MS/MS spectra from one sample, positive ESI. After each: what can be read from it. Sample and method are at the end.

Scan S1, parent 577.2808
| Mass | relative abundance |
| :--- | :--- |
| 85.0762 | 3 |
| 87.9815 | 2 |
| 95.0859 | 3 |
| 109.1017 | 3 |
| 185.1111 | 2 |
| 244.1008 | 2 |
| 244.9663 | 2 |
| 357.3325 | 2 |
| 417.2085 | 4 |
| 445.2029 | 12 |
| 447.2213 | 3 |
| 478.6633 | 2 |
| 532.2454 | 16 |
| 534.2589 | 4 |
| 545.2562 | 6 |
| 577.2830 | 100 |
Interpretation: Mass differences fit CH4O to 545.2562. Small ions: 109.1017 C8H13+, 95.0859 C7H11+, 85.0762 C4H9N2+. It comes off at 704 s.

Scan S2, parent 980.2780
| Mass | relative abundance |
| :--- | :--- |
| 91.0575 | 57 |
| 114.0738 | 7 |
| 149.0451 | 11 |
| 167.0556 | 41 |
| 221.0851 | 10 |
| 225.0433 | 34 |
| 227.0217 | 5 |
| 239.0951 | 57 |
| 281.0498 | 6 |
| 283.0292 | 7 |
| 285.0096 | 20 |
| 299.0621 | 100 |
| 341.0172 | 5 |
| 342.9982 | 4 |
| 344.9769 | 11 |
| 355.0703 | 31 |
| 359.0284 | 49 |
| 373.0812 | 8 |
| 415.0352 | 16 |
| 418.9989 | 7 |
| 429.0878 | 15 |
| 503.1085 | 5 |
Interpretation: Likely siloxane background ion. It comes off at 709 s.

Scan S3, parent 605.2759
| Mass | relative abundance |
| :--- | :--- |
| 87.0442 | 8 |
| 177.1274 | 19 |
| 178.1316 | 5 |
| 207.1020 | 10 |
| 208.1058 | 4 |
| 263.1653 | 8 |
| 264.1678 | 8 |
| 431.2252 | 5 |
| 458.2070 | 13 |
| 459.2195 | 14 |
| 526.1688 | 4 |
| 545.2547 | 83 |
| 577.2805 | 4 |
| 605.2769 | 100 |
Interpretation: Mass differences fit C2H4O2 to 545.2547, C6H10O4 to 459.2195. Small ions: 87.0442 C4H7O2+. It comes off at 712 s.

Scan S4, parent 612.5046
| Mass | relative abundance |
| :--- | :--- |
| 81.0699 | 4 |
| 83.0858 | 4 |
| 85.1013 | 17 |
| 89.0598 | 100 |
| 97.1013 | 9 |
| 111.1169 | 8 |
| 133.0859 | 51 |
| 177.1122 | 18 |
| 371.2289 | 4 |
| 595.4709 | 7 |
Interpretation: Tentatively CCCCCCCCCCCCCCCCOCCOCCOCCOCCOCCOCCOCCOCCO or a related isomer (C32H66O9, [M+NH4]+). Likely class: Organooxygen compounds. It comes off at 712 s.
Candidates for C32H66O9 [M+NH4]+, with the chance of each: CCCCCCCCCCCCCCCCOCCOCCOCCOCCOCCOCCOCCOCCO: 0.53; none of these: 0.47
Peaks: 371.2289 C16H35O9+; 111.1169 C8H15+; 97.1013 C7H13+; 85.1013 C6H13+; 83.0858 C6H11+; 81.0699 C6H9+

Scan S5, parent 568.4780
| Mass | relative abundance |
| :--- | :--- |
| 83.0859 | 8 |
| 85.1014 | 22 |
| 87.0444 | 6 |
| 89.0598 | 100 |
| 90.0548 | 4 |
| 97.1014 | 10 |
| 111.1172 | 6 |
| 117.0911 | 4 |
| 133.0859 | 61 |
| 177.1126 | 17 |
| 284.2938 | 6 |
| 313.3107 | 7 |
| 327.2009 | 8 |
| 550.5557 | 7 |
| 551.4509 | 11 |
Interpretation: Tentatively CCCCCCCCCCCCCCCCOCCOCCOCCOCCOCCOCCOCCO or a related isomer (C30H62O8, [M+NH4]+). Likely class: Organooxygen compounds. It comes off at 713 s.
Candidates for C30H62O8 [M+NH4]+, with the chance of each: CCCCCCCCCCCCCCCCOCCOCCOCCOCCOCCOCCOCCO: 0.69; none of these: 0.31
Peaks: 551.4509 C30H63O8+; 327.2009 C14H31O8+; 117.0911 C6H13O2+; 111.1172 C8H15+; 97.1014 C7H13+; 87.0444 C4H7O2+; 85.1014 C6H13+; 83.0859 C6H11+

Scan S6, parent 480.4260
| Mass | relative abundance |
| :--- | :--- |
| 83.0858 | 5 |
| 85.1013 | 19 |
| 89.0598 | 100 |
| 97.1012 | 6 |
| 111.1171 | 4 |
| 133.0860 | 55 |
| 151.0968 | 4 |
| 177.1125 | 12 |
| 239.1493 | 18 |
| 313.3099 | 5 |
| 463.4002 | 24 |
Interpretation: Tentatively 2-[2-[2-[2-(2-hexadecoxyethoxy)ethoxy]ethoxy]ethoxy]ethanol, CCCCCCCCCCCCCCCCOCCOCCOCCOCCOCCO or a related isomer (C26H54O6, [M+NH4]+). It comes off at 714 s.
Candidates for C26H54O6 [M+NH4]+, with the chance of each: 2-[2-[2-[2-(2-hexadecoxyethoxy)ethoxy]ethoxy]ethoxy]ethanol, CCCCCCCCCCCCCCCCOCCOCCOCCOCCOCCO: 0.56; none of these: 0.44
Peaks: 463.4002 C26H55O6+; 239.1493 C10H23O6+; 151.0968 C6H15O4+; 111.1171 C8H15+; 97.1012 C7H13+; 85.1013 C6H13+; 83.0858 C6H11+

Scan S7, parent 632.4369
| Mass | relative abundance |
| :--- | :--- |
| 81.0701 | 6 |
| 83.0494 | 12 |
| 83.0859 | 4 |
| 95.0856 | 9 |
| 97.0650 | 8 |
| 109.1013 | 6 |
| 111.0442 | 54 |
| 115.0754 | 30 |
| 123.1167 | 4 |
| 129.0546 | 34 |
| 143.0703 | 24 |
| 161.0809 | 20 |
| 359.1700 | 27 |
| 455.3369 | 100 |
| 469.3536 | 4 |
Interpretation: Tentatively CCCCCCCCCCCCCCCC(=O)OCC(COC(=O)CCCCC(=O)OC)OC(=O)CCCCC(=O)OC or a related isomer (C33H58O10, [M+NH4]+). It comes off at 714 s.
Candidates for C33H58O10 [M+NH4]+, with the chance of each: CCCCCCCCCCCCCCCC(=O)OCC(COC(=O)CCCCC(=O)OC)OC(=O)CCCCC(=O)OC: 0.13; C=C(CCCCCCCCCCCCCC)OOCC(COC(=O)CCCCC(=O)OC)OC(=O)CCCCC(=O)OC: 0.07; none of these: 0.80
Peaks: 469.3536 C27H49O6+; 455.3369 C26H47O6+; 359.1700 C17H27O8+; 161.0809 C7H13O4+; 143.0703 C7H11O3+; 129.0546 C6H9O3+; 123.1167 C9H15+; 115.0754 C6H11O2+; 111.0442 C6H7O2+; 109.1013 C8H13+; 97.0650 C6H9O+; 95.0856 C7H11+; 83.0859 C6H11+; 83.0494 C5H7O+; 81.0701 C6H9+

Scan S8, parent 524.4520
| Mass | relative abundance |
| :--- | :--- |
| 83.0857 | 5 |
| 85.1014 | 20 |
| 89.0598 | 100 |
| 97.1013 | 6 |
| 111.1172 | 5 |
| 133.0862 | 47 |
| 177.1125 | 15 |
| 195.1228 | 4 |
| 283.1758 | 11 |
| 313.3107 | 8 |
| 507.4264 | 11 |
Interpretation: Tentatively CCCCCCCCCCCCCCCCOCCOCCOCCOCCOCCOCCO or a related isomer (C28H58O7, [M+NH4]+). It comes off at 714 s.
Candidates for C28H58O7 [M+NH4]+, with the chance of each: CCCCCCCCCCCCCCCCOCCOCCOCCOCCOCCOCCO: 0.57; none of these: 0.43
Peaks: 507.4264 C28H59O7+; 283.1758 C12H27O7+; 195.1228 C8H19O5+; 111.1172 C8H15+; 97.1013 C7H13+; 85.1014 C6H13+; 83.0857 C6H11+

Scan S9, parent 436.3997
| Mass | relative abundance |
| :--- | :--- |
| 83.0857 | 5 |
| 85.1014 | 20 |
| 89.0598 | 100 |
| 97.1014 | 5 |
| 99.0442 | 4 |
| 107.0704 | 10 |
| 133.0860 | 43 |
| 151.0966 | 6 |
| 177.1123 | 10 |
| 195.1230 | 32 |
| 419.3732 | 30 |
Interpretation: [M+NH4]+ of C24H50O5; probably 2-[2-[2-(2-hexadecoxyethoxy)ethoxy]ethoxy]ethanol, CCCCCCCCCCCCCCCCOCCOCCOCCOCCO or a near isomer. Likely class: Organooxygen compounds. It comes off at 715 s.
Candidates for C24H50O5 [M+NH4]+, with the chance of each: 2-[2-[2-(2-hexadecoxyethoxy)ethoxy]ethoxy]ethanol, CCCCCCCCCCCCCCCCOCCOCCOCCOCCO: 0.72; none of these: 0.28
Peaks: 419.3732 C24H51O5+; 195.1230 C8H19O5+; 151.0966 C6H15O4+; 107.0704 C4H11O3+; 99.0442 C5H7O2+; 97.1014 C7H13+; 85.1014 C6H13+; 83.0857 C6H11+

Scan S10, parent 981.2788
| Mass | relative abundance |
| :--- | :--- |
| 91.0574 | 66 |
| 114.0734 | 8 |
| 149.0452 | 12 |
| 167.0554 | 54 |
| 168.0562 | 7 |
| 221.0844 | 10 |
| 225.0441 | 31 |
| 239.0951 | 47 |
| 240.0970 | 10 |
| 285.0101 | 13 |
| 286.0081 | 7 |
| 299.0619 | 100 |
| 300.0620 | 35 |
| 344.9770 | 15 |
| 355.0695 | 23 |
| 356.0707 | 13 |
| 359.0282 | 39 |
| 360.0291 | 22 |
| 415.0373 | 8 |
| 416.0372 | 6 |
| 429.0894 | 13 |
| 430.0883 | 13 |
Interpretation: Likely siloxane background ion. It comes off at 716 s.

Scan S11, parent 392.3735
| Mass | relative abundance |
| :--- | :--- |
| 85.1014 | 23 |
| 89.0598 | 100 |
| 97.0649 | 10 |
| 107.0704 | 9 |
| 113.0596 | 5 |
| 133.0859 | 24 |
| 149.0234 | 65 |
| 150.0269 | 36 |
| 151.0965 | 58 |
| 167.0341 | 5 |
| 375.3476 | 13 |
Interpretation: [M+NH4]+ of C22H46O4; probably 2-[2-(2-hexadecoxyethoxy)ethoxy]ethanol, CCCCCCCCCCCCCCCCOCCOCCOCCO or a near isomer. It comes off at 717 s.
Candidates for C22H46O4 [M+NH4]+, with the chance of each: 2-[2-(2-hexadecoxyethoxy)ethoxy]ethanol, CCCCCCCCCCCCCCCCOCCOCCOCCO: 0.70; none of these: 0.30
Peaks: 375.3476 C22H47O4+; 151.0965 C6H15O4+; 113.0596 C6H9O2+; 107.0704 C4H11O3+; 97.0649 C6H9O+; 85.1014 C6H13+

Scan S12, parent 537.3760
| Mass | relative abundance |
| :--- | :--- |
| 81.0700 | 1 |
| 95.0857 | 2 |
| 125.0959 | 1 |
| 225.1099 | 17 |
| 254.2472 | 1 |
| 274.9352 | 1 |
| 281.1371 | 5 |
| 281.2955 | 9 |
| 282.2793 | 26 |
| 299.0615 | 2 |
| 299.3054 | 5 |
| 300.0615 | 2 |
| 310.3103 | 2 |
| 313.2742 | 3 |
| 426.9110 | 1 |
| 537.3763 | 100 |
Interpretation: Ion formula probably C29H54NaO7+. It comes off at 718 s.

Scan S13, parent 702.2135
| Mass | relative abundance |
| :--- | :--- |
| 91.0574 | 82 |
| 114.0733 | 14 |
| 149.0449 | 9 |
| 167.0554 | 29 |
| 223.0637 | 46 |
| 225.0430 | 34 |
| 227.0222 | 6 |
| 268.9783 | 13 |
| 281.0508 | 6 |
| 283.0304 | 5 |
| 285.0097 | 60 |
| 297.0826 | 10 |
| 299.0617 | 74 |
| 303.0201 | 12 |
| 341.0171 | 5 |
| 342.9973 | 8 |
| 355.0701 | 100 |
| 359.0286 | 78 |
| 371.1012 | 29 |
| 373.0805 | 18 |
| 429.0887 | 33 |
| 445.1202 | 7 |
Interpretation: Likely siloxane background ion. It comes off at 719 s.

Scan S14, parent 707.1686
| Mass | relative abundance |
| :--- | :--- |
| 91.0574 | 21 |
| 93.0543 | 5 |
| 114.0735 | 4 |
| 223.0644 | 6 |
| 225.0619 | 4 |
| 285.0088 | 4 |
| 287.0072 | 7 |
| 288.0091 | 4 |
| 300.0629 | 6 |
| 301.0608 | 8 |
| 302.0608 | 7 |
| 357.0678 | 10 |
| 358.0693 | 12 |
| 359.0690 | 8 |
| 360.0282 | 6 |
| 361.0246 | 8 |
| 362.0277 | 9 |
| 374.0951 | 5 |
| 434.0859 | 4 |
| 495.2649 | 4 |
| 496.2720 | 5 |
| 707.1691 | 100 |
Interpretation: Small ions: 93.0543 C3H9O3+. Formula candidates: C30H35N4O12S2+, score 0.10. It comes off at 720 s.

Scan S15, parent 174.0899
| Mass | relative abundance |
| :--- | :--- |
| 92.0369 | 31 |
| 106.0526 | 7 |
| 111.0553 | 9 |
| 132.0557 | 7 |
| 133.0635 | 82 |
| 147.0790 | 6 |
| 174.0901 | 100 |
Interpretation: Small ions: 132.0557 C7H6N3+. It comes off at 720 s.

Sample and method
Source given for the study: environmental samples
Mass spectrometer: Q Exactive
Sample metadata: material: dissolved organic matter from seawater (PPL extract); method: C18 reverse phase, Q Exactive, positive ESI; extract: solid phase extraction (PPL), methanol
Study: Lab ETNP 2017 and 2018
